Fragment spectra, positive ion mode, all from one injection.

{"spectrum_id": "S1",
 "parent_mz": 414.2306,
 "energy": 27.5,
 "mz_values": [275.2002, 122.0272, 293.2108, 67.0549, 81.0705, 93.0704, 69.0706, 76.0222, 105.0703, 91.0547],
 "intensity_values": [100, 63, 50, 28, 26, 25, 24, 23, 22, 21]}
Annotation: Ion C21H36NO5S+, likely [M+H]+ of C21H35NO5S; structure open.
Fragment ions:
- 122.0272 = C3H8NO2S+
- 105.0703 = C8H9+
- 93.0704 = C7H9+
- 91.0547 = C7H7+
- 81.0705 = C6H9+
- 76.0222 = C2H6NS+
- 69.0706 = C5H9+
- 67.0549 = C5H7+

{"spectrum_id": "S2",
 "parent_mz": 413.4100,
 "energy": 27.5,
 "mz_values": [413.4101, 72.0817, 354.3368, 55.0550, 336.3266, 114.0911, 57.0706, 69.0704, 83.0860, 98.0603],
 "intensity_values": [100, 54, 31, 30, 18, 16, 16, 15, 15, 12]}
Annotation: Ion formula probably C25H53N2O2+.
Fragment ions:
- 413.4101 = C25H53N2O2+ (precursor)
- 354.3368 = C22H44NO2+
- 336.3266 = C22H42NO+
- 114.0911 = C6H12NO+
- 98.0603 = C5H8NO+
- 83.0860 = C6H11+
- 72.0817 = C4H10N+
- 69.0704 = C5H9+
- 57.0706 = C4H9+
- 55.0550 = C4H7+

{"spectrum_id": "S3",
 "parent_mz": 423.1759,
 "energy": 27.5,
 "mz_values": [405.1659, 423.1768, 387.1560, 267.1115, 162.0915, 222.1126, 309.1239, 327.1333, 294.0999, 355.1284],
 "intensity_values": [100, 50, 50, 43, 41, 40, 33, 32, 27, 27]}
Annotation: Ion C20H27N2O8+, likely [M+H]+ of C20H26N2O8; structure open.
Fragment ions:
- 423.1768 = C20H27N2O8+ (precursor)
- 405.1659 = C20H25N2O7+
- 387.1560 = C20H23N2O6+
- 309.1239 = C18H17N2O3+
- 294.0999 = C17H14N2O3+•
- 267.1115 = C13H17NO5+•
- 222.1126 = C12H16NO3+
- 162.0915 = C10H12NO+

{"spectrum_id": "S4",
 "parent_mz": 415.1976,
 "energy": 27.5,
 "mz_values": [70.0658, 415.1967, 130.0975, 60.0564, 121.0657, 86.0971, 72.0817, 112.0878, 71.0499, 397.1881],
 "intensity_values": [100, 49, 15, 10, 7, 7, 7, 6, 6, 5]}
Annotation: Ion C21H27N4O5+, likely [M+H]+ of C21H26N4O5; structure open.
Fragment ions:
- 415.1967 = C21H27N4O5+ (precursor)
- 397.1881 = C21H25N4O4+
- 130.0975 = C5H12N3O+
- 121.0657 = C8H9O+
- 112.0878 = C5H10N3+
- 86.0971 = C5H12N+
- 72.0817 = C4H10N+
- 71.0499 = C4H7O+
- 70.0658 = C4H8N+

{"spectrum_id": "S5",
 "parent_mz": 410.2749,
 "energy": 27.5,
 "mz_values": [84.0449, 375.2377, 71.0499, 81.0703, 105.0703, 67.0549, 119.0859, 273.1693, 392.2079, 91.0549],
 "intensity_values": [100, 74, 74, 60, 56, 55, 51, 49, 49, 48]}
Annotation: Losses from the precursor: H2O + NH3 to 375.2377. Low-mass fragments fit 119.0859 C9H11+, 105.0703 C8H9+, 91.0549 C7H7+, 84.0449 C4H6NO+, 81.0703 C6H9+, 67.0549 C5H7+. Often a marker: 91.0549 (benzyl or tropylium), 84.0449 (glutamate or glutamine fragment); isomers are possible. No formula scored well. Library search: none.

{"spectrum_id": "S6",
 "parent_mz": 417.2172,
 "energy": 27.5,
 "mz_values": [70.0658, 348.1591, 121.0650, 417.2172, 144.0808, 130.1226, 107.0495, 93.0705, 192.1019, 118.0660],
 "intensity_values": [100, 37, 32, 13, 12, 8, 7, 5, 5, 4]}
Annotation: Ion formula probably C26H29N2O3+.
Fragment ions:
- 417.2172 = C26H29N2O3+ (precursor)
- 192.1019 = C11H14NO2+
- 144.0808 = C10H10N+
- 130.1226 = C7H16NO+
- 121.0650 = C8H9O+
- 118.0660 = C8H8N+
- 107.0495 = C7H7O+
- 93.0705 = C7H9+
- 70.0658 = C4H8N+

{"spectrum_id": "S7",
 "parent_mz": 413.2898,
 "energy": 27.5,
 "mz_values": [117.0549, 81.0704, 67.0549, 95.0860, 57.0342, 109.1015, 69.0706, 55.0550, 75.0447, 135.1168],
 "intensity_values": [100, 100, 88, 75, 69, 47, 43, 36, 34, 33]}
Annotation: Ion formula probably C23H41O6+.
Fragment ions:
- 135.1168 = C10H15+
- 117.0549 = C5H9O3+
- 109.1015 = C8H13+
- 95.0860 = C7H11+
- 81.0704 = C6H9+
- 75.0447 = C3H7O2+
- 69.0706 = C5H9+
- 67.0549 = C5H7+
- 57.0342 = C3H5O+
- 55.0550 = C4H7+

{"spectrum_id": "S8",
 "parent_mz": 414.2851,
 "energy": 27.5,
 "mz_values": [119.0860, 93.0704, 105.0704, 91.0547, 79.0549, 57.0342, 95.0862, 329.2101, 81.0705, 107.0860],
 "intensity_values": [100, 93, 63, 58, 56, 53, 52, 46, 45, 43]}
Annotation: Ion formula probably C22H40NO6+.
Fragment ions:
- 119.0860 = C9H11+
- 107.0860 = C8H11+
- 105.0704 = C8H9+
- 95.0862 = C7H11+
- 93.0704 = C7H9+
- 91.0547 = C7H7+
- 81.0705 = C6H9+
- 79.0549 = C6H7+
- 57.0342 = C3H5O+

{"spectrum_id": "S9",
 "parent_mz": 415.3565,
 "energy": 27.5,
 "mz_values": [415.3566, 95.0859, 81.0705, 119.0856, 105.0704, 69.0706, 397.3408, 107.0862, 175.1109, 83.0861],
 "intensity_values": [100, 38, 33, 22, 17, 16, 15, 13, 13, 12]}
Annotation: Ion C28H47O2+, likely [M+H]+ of C28H46O2; structure open.
Fragment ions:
- 415.3566 = C28H47O2+ (precursor)
- 119.0856 = C9H11+
- 107.0862 = C8H11+
- 105.0704 = C8H9+
- 95.0859 = C7H11+
- 83.0861 = C6H11+
- 81.0705 = C6H9+
- 69.0706 = C5H9+
Structure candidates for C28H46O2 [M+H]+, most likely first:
- 13% 7-Ketocampesterol, CC(C)C(C)CCC(C)C1CCC2C3C(=O)C=C4CC(O)CCC4(C)C3CCC12C
- 9% CCC(CCCC1CCC2C3C(=O)C=C4CC(O)CCC4(C)C3CCC12C)C(C)C
- 5% CC(CCCC(C)(C)C)C1CCC2C3C(=O)C=C4CC(O)CCC4(C)C3CCC12C
- 3% CC(C)C(C)CCC(C)C1CCC2C3C(=O)C(=O)C4CCCCC4(C)C3CCC12C
- 70% other

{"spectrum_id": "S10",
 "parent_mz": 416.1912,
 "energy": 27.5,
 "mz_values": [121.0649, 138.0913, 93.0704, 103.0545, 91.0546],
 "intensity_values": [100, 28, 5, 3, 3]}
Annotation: Tentative formulas, best first: C19H30NO9+ (score 0.86, explains 96%). Top candidate: [M+NH4]+ of C19H26O9. Assuming C19H30NO9+: main product ions: 121.0649 C8H9O+, 93.0704 C7H9+. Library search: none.

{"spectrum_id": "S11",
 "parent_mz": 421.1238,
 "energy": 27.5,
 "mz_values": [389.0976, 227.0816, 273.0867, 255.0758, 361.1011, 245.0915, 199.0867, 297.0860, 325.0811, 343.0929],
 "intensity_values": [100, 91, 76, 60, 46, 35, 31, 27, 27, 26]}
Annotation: Losses from the precursor: CH4O to 389.0976, C6H8O6 to 245.0915. No formula scored well. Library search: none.

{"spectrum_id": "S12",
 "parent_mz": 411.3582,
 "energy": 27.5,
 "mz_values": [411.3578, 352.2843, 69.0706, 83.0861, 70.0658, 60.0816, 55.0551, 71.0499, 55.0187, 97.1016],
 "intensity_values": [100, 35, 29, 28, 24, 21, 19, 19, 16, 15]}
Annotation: Low-mass fragments fit 97.1016 C7H13+, 83.0861 C6H11+, 70.0658 C4H8N+. Often a marker: 70.0658 (proline immonium); isomers are possible. No formula scored well. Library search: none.

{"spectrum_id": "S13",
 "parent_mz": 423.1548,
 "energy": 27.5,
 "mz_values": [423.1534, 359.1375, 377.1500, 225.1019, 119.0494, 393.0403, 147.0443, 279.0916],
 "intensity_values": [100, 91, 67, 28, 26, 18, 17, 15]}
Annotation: Losses from the precursor: CH2O2 to 377.1500. Tentative formulas, best first: C15H27N4O8S+ (score 0.28, explains 89%). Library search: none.

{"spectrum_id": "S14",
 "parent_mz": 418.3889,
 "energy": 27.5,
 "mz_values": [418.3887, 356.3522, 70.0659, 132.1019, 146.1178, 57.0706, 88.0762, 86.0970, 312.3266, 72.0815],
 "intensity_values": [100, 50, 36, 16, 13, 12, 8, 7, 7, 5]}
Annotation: Likely CCCCCCCCCCCCCCCCN(CCOCCO)CCOCCO or a close isomer (C24H51NO4, [M+H]+).
Fragment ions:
- 418.3887 = C24H52NO4+ (precursor)
- 356.3522 = C22H46NO2+
- 312.3266 = C20H42NO+
- 146.1178 = C7H16NO2+
- 132.1019 = C6H14NO2+
- 88.0762 = C4H10NO+
- 86.0970 = C5H12N+
- 72.0815 = C4H10N+
- 70.0659 = C4H8N+
- 57.0706 = C4H9+
Structure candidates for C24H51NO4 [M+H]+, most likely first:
- 73% CCCCCCCCCCCCCCCCN(CCOCCO)CCOCCO
- 27% other

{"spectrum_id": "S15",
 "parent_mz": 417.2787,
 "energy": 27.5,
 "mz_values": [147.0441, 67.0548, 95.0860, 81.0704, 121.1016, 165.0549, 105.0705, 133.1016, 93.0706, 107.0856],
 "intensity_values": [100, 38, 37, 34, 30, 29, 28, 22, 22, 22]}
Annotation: Ion formula probably C29H37O2+.
Fragment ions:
- 147.0441 = C9H7O2+
- 133.1016 = C10H13+
- 121.1016 = C9H13+
- 107.0856 = C8H11+
- 105.0705 = C8H9+
- 95.0860 = C7H11+
- 93.0706 = C7H9+
- 81.0704 = C6H9+
- 67.0548 = C5H7+

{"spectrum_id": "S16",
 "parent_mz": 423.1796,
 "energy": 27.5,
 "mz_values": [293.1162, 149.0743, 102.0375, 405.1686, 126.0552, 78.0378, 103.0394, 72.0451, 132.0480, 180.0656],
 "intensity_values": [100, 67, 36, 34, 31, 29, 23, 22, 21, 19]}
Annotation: Ion C17H31N2O8S+, likely [M+H]+ of C17H30N2O8S; structure open.
Fragment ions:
- 180.0656 = C9H10NO3+
- 149.0743 = C5H13N2OS+
- 132.0480 = C5H10NOS+
- 126.0552 = C6H8NO2+
- 103.0394 = C4H7O3+
- 102.0375 = C4H8NS+
- 78.0378 = C2H8NS+
- 72.0451 = C3H6NO+
Structure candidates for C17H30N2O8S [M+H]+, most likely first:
- 11% CC(C)(CO)C(O)C(=O)NCCC(=O)NCCSC(=O)CC(O)CCC(=O)O
- 5% CC(O)(CC(=O)O)CC(=O)SCCNC(=O)CCNC(=O)C(O)C(C)(C)CO (in silico)
- 84% other

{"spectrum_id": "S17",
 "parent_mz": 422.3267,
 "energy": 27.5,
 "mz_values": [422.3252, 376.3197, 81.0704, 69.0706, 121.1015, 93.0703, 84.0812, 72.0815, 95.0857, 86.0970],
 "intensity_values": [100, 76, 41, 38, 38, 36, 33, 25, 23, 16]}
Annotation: Ion formula probably C25H44NO4+.
Fragment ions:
- 422.3252 = C25H44NO4+ (precursor)
- 121.1015 = C9H13+
- 95.0857 = C7H11+
- 93.0703 = C7H9+
- 86.0970 = C5H12N+
- 84.0812 = C5H10N+
- 81.0704 = C6H9+
- 72.0815 = C4H10N+
- 69.0706 = C5H9+

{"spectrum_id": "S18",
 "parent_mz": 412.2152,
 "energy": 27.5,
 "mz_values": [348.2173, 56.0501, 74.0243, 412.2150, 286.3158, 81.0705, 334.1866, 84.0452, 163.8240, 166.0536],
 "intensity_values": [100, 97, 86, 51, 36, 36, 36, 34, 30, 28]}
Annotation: Tentative formulas, best first: C21H34NO5S+ (score 0.52, explains 62%). Top candidate: [M+H]+ of C21H33NO5S. Assuming C21H34NO5S+: fragments: 348.2173 C20H30NO4+, 166.0536 C5H12NO3S+, 84.0452 C4H6NO+, 81.0705 C6H9+, 74.0243 C2H4NO2+, 56.0501 C3H6N+. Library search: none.

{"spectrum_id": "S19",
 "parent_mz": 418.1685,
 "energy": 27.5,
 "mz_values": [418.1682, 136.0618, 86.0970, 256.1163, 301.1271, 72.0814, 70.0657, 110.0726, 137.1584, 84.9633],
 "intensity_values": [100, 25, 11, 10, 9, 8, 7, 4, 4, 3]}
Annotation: Losses from the precursor: C6H10O5 to 256.1163. Low-mass fragments fit 136.0618 C5H6N5+, 86.0970 C5H12N+, 72.0814 C4H10N+, 70.0657 C4H8N+. Often a marker: 136.0618 (protonated adenine), 86.0970 (leucine or isoleucine immonium), 70.0657 (proline immonium); isomers are possible. No formula scored well. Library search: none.

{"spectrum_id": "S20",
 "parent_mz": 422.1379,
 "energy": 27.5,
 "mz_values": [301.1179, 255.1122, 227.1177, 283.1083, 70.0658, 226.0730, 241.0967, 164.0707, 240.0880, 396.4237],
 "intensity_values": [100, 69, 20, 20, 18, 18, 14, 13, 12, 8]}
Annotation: Composition C19H24N3O6S+; not identified further.

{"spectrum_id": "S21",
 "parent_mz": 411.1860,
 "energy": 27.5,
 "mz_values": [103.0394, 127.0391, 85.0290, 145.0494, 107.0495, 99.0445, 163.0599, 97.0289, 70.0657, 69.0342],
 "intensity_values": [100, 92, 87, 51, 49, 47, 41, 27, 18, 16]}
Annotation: Low-mass fragments fit 127.0391 C6H7O3+, 107.0495 C7H7O+, 103.0394 C4H7O3+, 99.0445 C5H7O2+, 97.0289 C5H5O2+, 85.0290 C4H5O2+, 70.0657 C4H8N+, 69.0342 C4H5O+. Often a marker: 70.0657 (proline immonium); isomers are possible. No formula scored well. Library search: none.

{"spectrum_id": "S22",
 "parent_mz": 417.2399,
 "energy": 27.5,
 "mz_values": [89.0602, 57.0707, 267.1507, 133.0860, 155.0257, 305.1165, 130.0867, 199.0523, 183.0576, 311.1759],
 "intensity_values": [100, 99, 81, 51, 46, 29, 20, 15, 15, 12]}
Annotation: Low-mass fragments fit 133.0860 C6H13O3+, 130.0867 C6H12NO2+, 89.0602 C4H9O2+. Often a marker: 133.0860 (polyethylene glycol unit), 89.0602 (polyethylene glycol unit); isomers are possible. No formula scored well. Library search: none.

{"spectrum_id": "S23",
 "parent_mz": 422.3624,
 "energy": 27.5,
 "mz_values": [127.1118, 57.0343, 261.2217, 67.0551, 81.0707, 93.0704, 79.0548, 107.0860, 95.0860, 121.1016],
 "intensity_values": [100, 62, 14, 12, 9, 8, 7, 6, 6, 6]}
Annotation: Ion formula probably C26H48NO3+.
Fragment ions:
- 261.2217 = C18H29O+
- 127.1118 = C8H15O+
- 121.1016 = C9H13+
- 107.0860 = C8H11+
- 95.0860 = C7H11+
- 93.0704 = C7H9+
- 81.0707 = C6H9+
- 79.0548 = C6H7+
- 67.0551 = C5H7+
- 57.0343 = C3H5O+

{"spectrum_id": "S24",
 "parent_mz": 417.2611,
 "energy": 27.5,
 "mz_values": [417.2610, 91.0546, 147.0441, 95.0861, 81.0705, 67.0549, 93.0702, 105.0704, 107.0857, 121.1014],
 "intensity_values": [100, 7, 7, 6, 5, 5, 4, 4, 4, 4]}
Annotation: Ion formula probably C23H38NaO5+.
Fragment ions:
- 417.2610 = C23H38NaO5+ (precursor)
- 147.0441 = C9H7O2+
- 121.1014 = C9H13+
- 107.0857 = C8H11+
- 105.0704 = C8H9+
- 95.0861 = C7H11+
- 93.0702 = C7H9+
- 91.0546 = C7H7+
- 81.0705 = C6H9+
- 67.0549 = C5H7+
Structure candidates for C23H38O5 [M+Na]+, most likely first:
- 13% Gemeprost, CCCCC(C)(C)C(O)C=CC1C(O)CC(=O)C1CCCCC=CC(=O)OC
- 87% other

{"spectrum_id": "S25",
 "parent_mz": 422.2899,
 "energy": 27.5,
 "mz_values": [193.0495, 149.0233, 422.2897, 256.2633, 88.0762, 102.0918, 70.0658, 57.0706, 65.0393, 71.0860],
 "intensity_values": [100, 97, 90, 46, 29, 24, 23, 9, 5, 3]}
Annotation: Ion C24H40NO5+, likely [M+H]+ of C24H39NO5; structure open.
Fragment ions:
- 422.2897 = C24H40NO5+ (precursor)
- 256.2633 = C16H34NO+
- 193.0495 = C10H9O4+
- 149.0233 = C8H5O3+
- 102.0918 = C5H12NO+
- 88.0762 = C4H10NO+
- 70.0658 = C4H8N+
- 65.0393 = C5H5+
- 57.0706 = C4H9+
Structure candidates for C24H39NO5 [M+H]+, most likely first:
- 15% CCCCCCCCCCCCN(CCO)CCOC(=O)c1ccc(C(=O)O)cc1 (in silico)
- 85% other

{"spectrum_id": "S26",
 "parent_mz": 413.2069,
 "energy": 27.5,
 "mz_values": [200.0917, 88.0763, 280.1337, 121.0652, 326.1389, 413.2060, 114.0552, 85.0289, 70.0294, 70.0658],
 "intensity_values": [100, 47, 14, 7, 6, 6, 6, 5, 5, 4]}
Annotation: Tentative formulas, best first: C23H29N2O5+ (score 0.90, explains 90%). Top candidate: [M+H]+ of C23H28N2O5. Assuming C23H29N2O5+: main product ions: 326.1389 C19H20NO4+, 280.1337 C18H18NO2+, 200.0917 C9H14NO4+, 121.0652 C8H9O+, 114.0552 C5H8NO2+, 88.0763 C4H10NO+, 85.0289 C4H5O2+, 70.0658 C4H8N+, 70.0294 C3H4NO+. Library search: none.

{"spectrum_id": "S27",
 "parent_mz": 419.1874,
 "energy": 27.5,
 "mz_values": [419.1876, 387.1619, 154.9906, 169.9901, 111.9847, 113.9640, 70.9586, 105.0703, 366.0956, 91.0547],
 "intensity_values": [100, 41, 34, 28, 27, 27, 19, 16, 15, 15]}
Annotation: Losses from the precursor: CH4O to 387.1619. Low-mass fragments fit 105.0703 C8H9+, 91.0547 C7H7+. Often a marker: 91.0547 (benzyl or tropylium); isomers are possible. No formula scored well. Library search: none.

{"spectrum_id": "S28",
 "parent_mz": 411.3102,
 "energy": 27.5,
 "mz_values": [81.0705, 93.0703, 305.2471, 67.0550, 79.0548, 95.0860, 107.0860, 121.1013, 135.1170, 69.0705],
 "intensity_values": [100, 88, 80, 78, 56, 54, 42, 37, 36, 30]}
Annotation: Low-mass fragments fit 135.1170 C10H15+, 121.1013 C9H13+, 107.0860 C8H11+, 95.0860 C7H11+, 93.0703 C7H9+, 81.0705 C6H9+, 79.0548 C6H7+, 69.0705 C5H9+. No formula scored well. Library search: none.

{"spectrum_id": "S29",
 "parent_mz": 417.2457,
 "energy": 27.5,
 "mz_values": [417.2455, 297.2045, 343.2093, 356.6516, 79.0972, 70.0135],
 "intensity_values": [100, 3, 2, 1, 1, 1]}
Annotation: Ion formula probably C19H38NaO8+.
Fragment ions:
- 417.2455 = C19H38NaO8+ (precursor)
- 343.2093 = C16H32NaO6+
- 297.2045 = C15H30NaO4+
Structure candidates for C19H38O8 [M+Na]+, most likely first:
- 11% CCCCCCCCCC(=O)OCC(O)COCC(O)COCC(O)CO
- 89% other

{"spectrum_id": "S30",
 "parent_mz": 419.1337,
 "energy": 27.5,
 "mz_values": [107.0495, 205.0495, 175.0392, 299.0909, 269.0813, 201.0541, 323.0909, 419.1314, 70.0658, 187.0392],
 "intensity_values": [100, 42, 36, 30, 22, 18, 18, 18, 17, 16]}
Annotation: Low-mass fragments fit 107.0495 C7H7O+, 70.0658 C4H8N+. Often a marker: 70.0658 (proline immonium); isomers are possible. No formula scored well. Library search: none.

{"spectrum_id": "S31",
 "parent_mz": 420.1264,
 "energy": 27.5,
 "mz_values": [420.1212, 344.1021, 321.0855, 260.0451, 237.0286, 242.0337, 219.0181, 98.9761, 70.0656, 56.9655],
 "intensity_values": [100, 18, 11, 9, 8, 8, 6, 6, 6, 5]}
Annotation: Low-mass fragments fit 70.0656 C4H8N+. Often a marker: 70.0656 (proline immonium); isomers are possible. No formula scored well. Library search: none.

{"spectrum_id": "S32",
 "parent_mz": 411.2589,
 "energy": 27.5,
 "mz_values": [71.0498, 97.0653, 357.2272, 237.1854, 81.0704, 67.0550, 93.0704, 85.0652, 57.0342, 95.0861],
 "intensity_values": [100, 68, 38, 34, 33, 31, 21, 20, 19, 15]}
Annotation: Losses from the precursor: 3 H2O to 357.2272. Tentative formulas, best first: C19H39O9+ (score 0.65, explains 68%). Top candidate: [M+H]+ of C19H38O9. Assuming C19H39O9+: fragment formulas: 357.2272 C19H33O6+, 97.0653 C6H9O+, 95.0861 C7H11+, 93.0704 C7H9+, 85.0652 C5H9O+, 81.0704 C6H9+, 71.0498 C4H7O+, 67.0550 C5H7+, 57.0342 C3H5O+. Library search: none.

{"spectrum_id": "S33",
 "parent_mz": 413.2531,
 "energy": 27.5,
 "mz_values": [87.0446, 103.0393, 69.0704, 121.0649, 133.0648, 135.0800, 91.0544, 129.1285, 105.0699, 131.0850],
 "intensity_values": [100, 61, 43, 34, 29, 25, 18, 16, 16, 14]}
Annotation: Tentative formulas, best first: C22H37O7+ (score 0.88, explains 72%). Top candidate: [M+H]+ of C22H36O7. Assuming C22H37O7+: main product ions: 135.0800 C9H11O+, 133.0648 C9H9O+, 131.0850 C10H11+, 129.1285 C8H17O+, 121.0649 C8H9O+, 105.0699 C8H9+, 103.0393 C4H7O3+, 91.0544 C7H7+, 87.0446 C4H7O2+, 69.0704 C5H9+. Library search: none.

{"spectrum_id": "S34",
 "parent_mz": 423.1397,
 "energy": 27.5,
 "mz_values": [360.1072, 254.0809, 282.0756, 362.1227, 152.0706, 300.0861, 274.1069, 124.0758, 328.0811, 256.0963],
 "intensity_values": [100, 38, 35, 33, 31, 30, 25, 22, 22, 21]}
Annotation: Ion formula probably C19H23N2O9+.

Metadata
Source given for the study: Marchantia polymorpha
Instrument: Q Exactive
Dataset: Reference metabolome of Marchantia polymorpha, several tissues, redundant spectra removed
